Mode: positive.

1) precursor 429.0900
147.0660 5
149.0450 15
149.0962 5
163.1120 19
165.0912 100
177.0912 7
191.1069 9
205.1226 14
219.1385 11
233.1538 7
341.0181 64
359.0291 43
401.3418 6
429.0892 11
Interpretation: Likely siloxane background ion. Confidence 0.95. Retention time: 982 s.

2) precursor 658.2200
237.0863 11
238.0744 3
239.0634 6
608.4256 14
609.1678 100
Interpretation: Tentative formulas, best first: C29H37N3NaO13+ (81% of fragment height). Retention time: 993 s.

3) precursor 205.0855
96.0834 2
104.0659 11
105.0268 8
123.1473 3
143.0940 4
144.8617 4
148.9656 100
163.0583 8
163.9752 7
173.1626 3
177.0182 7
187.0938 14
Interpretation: Tentative composition C12H13O3+. A better scan would help confirm this. Much of the strong signal is not assigned to this ion. Retention time: 999 s.

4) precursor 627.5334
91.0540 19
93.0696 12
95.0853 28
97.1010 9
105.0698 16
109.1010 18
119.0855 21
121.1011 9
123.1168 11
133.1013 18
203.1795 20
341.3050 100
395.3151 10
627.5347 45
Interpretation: Tentative composition C41H71O4+. Retention time: 1013 s.
Peaks:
- 627.5347 precursor
- 395.3151 C24H43O4+
- 341.3050 C21H41O3+
- 203.1795 C15H23+
- 133.1013 C10H13+
- 123.1168 C9H15+
- 121.1011 C9H13+
- 119.0855 C9H11+
- 109.1010 C8H13+
- 105.0698 C8H9+
- 97.1010 C7H13+
- 95.0853 C7H11+
- 93.0696 C7H9+
- 91.0540 C7H7+

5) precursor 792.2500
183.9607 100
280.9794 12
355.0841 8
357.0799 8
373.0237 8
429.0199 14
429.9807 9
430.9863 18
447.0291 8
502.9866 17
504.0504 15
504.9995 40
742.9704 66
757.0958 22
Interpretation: Likely siloxane background ion. A better scan would help confirm this. Confidence 0.93. Retention time: 1020 s.

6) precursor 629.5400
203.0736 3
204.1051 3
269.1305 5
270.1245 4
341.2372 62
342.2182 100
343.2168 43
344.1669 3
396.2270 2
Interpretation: Tentative composition C41H71O4+. What was isolated is the M+2 isotope of that ion. Retention time: 1025 s.

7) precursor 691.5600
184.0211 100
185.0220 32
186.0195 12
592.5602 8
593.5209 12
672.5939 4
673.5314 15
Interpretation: Likely inorganic or metal-containing ion. A better scan would help confirm this. Confidence 0.65. Retention time: 1026 s.

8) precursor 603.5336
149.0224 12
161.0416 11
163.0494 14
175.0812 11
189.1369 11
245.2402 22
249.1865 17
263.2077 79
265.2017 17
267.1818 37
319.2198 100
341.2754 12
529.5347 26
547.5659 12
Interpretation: Tentative composition C39H71O4+. Much of the strong signal is not assigned to this ion. Retention time: 1028 s.

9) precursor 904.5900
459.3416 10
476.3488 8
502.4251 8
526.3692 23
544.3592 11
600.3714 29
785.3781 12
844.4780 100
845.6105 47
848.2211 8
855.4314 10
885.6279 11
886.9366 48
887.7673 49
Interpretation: Tentative composition C47H87NO13P+. A better scan would help confirm this. Much of the strong signal is not assigned to this ion. Retention time: 1028 s.

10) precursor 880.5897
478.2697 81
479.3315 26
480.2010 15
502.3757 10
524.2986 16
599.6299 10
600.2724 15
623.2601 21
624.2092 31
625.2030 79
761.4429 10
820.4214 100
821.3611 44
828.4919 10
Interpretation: Tentative composition C45H87NO13P+. Much of the strong signal is not assigned to this ion. Retention time: 1036 s.

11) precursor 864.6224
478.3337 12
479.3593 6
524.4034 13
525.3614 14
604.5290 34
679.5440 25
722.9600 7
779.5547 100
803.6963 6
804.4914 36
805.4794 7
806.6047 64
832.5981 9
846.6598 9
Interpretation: Tentative composition C46H90NO11S+. A better scan would help confirm this. Confidence 0.70. Retention time: 1039 s.
Peaks:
- 832.5981 C45H86NO10S+ (loss of CH4O)
- 604.5290 C38H70NO4+
- 525.3614 C26H53O10+
- 479.3593 C25H51O8+

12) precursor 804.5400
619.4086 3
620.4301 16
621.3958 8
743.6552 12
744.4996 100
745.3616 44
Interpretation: Tentative composition C44H78NNaO8P+. What was isolated is the M+2 isotope of that ion. Retention time: 1042 s.

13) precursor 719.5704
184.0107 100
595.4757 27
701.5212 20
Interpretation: Tentative composition C39H80N2O7P+. A better scan would help confirm this. Retention time: 1046 s.

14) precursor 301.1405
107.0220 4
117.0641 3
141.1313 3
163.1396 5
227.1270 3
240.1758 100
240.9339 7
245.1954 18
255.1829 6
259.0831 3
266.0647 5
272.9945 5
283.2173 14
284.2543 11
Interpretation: The ion is C16H22NaO4+. This ion alone may not settle the call. Retention time: 1048 s.

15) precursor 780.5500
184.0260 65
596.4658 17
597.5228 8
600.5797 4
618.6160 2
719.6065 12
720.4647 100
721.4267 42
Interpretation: Tentative composition C44H79NO8P+. A better scan would help confirm this. Much of the strong signal is not assigned to this ion. Retention time: 1060 s.

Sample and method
Sample origin: Homo sapiens
Acquired on: LTQ Velos ETD
Preparation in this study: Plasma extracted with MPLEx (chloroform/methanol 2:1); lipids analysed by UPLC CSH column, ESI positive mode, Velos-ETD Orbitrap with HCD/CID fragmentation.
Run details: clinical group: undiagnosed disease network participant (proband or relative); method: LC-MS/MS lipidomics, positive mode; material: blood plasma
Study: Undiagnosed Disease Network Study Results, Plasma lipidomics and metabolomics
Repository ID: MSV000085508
